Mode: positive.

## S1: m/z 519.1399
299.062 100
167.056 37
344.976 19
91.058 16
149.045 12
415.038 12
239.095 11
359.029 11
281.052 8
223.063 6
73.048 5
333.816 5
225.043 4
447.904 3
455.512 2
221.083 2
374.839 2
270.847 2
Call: Reads as siloxane background ion. Confidence 0.95. Eluted at 2.1 min.

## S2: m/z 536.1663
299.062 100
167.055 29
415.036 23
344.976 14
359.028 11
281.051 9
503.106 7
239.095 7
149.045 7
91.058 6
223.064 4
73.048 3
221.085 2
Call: Reads as siloxane background ion. Confidence 0.95. Eluted at 2.1 min.

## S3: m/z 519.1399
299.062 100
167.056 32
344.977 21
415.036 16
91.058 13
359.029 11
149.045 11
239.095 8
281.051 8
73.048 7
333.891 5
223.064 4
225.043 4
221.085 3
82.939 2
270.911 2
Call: Reads as siloxane background ion. Confidence 0.95. Eluted at 2.1 min.

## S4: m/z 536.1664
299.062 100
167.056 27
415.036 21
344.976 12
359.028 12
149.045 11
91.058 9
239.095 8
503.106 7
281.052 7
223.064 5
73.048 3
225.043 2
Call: Reads as siloxane background ion. Confidence 0.95. Eluted at 2.1 min.

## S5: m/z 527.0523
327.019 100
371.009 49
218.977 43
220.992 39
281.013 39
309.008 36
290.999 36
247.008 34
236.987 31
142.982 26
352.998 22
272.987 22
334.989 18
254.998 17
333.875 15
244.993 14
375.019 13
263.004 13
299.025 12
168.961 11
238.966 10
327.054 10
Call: Candidate ion formulas, none certain: C17H19O19+ 0.72. Assuming C17H19O19+: peaks explained: 375.019 C13H11O13+, 371.009 C10H11O15+, 352.998 C10H9O14+, 334.989 C10H7O13+, 327.019 C9H11O13+, 309.008 C9H9O12+, 299.025 C8H11O12+, 290.999 C9H7O11+, 281.013 C8H9O11+, 272.987 C9H5O10+, 263.004 C8H7O10+, 254.998 C6H7O11+, 247.008 C8H7O9+, 244.993 C8H5O9+, 238.966 C5H3O11+, 236.987 C6H5O10+, 220.992 C6H5O9+, 168.961 C2HO9+, 142.982 CH3O8+. Eluted at 2.1 min.

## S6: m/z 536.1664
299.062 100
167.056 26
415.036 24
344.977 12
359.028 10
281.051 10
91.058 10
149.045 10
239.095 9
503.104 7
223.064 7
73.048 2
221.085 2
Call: Reads as siloxane background ion. Confidence 0.95. Eluted at 2.1 min.

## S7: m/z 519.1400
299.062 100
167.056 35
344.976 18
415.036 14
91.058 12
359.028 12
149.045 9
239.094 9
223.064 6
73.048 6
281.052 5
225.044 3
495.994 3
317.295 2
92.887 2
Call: Reads as siloxane background ion. Confidence 0.95. Eluted at 2.1 min.

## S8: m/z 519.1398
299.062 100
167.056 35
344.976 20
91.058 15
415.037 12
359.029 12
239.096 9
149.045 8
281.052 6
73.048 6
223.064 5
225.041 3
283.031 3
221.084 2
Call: Reads as siloxane background ion. Confidence 0.95. Eluted at 2.1 min.

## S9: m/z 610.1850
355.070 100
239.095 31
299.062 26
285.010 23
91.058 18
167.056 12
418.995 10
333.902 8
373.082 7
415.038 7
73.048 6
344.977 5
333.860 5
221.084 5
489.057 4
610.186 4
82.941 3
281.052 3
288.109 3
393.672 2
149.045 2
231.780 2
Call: Reads as siloxane background ion. Confidence 0.95. Eluted at 2.1 min.

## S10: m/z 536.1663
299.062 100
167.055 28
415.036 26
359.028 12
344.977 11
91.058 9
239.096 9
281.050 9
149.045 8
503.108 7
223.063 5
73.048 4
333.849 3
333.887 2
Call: Reads as siloxane background ion. Confidence 0.95. Eluted at 2.1 min.

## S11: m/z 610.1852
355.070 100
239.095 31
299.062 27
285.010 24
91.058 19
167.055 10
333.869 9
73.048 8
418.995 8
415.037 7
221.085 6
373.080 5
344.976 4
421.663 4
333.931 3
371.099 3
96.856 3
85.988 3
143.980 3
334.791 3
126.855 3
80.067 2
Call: Reads as siloxane background ion. Confidence 0.95. Eluted at 2.1 min.

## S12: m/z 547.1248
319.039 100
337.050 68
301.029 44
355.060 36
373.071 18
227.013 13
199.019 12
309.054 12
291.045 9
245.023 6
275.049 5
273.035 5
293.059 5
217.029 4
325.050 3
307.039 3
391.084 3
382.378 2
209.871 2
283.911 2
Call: Candidate ion formulas, none certain: C17H27N2O18+ 0.13. Eluted at 2.1 min.

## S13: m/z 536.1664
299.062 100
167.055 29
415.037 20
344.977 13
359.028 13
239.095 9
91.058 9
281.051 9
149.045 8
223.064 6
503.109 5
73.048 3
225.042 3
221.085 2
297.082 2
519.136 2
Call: Reads as siloxane background ion. Confidence 0.95. Eluted at 2.1 min.

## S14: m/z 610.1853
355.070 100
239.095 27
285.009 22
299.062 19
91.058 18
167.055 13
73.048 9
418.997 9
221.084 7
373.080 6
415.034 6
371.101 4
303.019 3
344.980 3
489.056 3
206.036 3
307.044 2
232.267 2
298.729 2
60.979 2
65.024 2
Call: Reads as siloxane background ion. Confidence 0.95. Eluted at 2.1 min.

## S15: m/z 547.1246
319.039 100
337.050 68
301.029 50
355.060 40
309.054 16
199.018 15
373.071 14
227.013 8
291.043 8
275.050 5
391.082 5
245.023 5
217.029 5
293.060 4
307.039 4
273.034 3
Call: Candidate ion formulas, none certain: C17H27N2O18+ 0.08. Eluted at 2.0 min.

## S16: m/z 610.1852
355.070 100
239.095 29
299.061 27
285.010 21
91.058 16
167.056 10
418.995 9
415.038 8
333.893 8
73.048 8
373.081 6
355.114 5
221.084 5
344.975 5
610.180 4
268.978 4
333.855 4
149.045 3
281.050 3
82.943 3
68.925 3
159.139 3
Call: Reads as siloxane background ion. Confidence 0.95. Eluted at 2.1 min.

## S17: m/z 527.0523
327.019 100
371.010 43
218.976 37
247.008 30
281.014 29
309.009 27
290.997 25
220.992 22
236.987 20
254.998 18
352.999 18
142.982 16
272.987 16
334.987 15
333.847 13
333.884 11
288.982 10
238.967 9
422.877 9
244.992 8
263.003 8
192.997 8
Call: Candidate ion formulas, none certain: C17H19O19+ 0.74. Assuming C17H19O19+: fragments: 371.010 C10H11O15+, 352.999 C10H9O14+, 334.987 C10H7O13+, 327.019 C9H11O13+, 309.009 C9H9O12+, 290.997 C9H7O11+, 288.982 C9H5O11+, 281.014 C8H9O11+, 272.987 C9H5O10+, 263.003 C8H7O10+, 254.998 C6H7O11+, 247.008 C8H7O9+, 244.992 C8H5O9+, 238.967 C5H3O11+, 220.992 C6H5O9+, 142.982 CH3O8+. Eluted at 2.1 min.

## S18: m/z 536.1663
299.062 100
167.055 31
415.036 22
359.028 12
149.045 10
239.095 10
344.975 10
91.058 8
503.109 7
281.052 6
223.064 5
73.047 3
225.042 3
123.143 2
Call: Reads as siloxane background ion. Confidence 0.95. Eluted at 2.1 min.

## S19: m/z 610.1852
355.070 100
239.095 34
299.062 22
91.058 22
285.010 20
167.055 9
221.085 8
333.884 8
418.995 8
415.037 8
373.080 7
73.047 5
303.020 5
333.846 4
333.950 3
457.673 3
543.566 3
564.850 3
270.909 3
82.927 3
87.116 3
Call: Reads as siloxane background ion. Confidence 0.95. Eluted at 2.1 min.

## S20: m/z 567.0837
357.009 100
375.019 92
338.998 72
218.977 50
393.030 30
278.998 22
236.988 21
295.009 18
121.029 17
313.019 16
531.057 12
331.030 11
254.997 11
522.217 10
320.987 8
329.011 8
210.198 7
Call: Candidate ion formulas, none certain: C21H19N4O15+ 0.10. Eluted at 2.1 min.

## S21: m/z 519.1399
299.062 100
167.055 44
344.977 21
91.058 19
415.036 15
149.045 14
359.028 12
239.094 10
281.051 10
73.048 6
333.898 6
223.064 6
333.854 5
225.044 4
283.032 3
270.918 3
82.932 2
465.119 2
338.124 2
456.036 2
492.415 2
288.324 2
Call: Reads as siloxane background ion. Confidence 0.95. Eluted at 2.1 min.

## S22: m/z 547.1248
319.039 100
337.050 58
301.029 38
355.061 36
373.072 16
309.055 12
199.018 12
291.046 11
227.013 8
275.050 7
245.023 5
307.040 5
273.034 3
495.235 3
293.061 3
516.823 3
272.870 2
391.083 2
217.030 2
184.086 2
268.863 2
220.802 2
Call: Candidate ion formulas, none certain: C17H27N2O18+ 0.16. Eluted at 2.1 min.

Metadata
Sample origin: Rhus copallinum
MS platform: Orbitrap Fusion
Setting: botanical garden, adult live plants
Material: flower
Dataset: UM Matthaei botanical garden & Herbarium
